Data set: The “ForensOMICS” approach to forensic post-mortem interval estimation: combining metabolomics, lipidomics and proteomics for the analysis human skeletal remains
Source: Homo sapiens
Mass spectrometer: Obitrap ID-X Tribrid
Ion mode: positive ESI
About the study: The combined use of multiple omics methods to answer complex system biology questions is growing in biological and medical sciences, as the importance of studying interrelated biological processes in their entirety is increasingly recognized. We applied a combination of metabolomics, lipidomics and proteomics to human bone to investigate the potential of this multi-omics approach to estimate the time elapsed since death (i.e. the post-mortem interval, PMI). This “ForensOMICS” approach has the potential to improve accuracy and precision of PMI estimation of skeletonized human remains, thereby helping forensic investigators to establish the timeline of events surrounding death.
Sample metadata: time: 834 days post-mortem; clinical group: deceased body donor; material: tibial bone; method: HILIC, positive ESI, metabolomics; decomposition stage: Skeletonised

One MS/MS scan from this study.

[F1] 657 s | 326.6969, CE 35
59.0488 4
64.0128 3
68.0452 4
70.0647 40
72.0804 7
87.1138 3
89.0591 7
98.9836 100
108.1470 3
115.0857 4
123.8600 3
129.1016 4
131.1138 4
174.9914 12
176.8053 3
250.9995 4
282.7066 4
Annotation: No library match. Formula: undetermined. The spectrum may be mixed.
